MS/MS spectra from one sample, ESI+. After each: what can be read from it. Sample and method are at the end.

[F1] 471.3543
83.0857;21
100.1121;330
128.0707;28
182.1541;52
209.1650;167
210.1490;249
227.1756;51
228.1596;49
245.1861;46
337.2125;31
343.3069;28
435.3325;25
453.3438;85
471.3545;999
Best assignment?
[M+H]+ of C24H46N4O5; a weak lead is NCCCCCCNC(=O)CCCCC(=O)NCCCCCCNC(=O)CCCCC(=O)O or something close to it. (p = 0.52). tR 222 s.
Ranked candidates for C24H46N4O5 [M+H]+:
  NCCCCCCNC(=O)CCCCC(=O)NCCCCCCNC(=O)CCCCC(=O)O (40%)
  not listed (60%)
Assigned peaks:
  83.0857 C6H11+
  100.1121 C6H14N+
  128.0707 C6H10NO2+
  182.1541 C11H20NO+
  209.1650 C12H21N2O+
  210.1490 C12H20NO2+
  227.1756 C12H23N2O2+
  228.1596 C12H22NO3+
  245.1861 C12H25N2O3+
  343.3069 C18H39N4O2+
  435.3325 C24H43N4O3+ loss of 2 H2O
  453.3438 C24H45N4O4+ loss of H2O
  471.3545 C24H47N4O5+ precursor

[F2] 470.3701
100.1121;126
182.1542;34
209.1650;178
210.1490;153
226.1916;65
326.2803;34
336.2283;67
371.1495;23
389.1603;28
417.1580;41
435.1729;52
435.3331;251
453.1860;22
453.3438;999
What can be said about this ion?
Tentatively O=C1CCCCC(=O)NCCCCCCNC(=O)CCCCC(=O)NCCCCCCN1 (C24H44N4O4, [M+NH4]+). Class: Lactams. (p = 0.66). tR 271 s.
Ranked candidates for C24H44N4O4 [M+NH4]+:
  O=C1CCCCC(=O)NCCCCCCNC(=O)CCCCC(=O)NCCCCCCN1 (66%)
  not listed (34%)
Assigned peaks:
  100.1121 C6H14N+
  209.1650 C12H21N2O+
  210.1490 C12H20NO2+
  226.1916 C12H24N3O+
  435.3331 C24H43N4O3+ loss of H2O + NH3
  453.3438 C24H45N4O4+ loss of NH3

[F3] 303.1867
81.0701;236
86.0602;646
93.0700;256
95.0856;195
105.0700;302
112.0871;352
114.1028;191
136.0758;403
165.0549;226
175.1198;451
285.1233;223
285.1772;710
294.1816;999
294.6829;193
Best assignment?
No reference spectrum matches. Formula: undetermined. Losses from the precursor: H2O to 285.1772. Fragments with one fitting formula: 114.1028 C5H12N3+, 112.0871 C5H10N3+, 105.0700 C8H9+, 95.0856 C7H11+, 93.0700 C7H9+, 86.0602 C4H8NO+, 81.0701 C6H9+. tR 226 s.

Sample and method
Source given for the study: Ocean Environmental Samples
Instrument: Q Exactive
Sample: method: Q Exactive LC-MS
Project: 220420 PlumesBlooms EnvMetabOrbi
Accession: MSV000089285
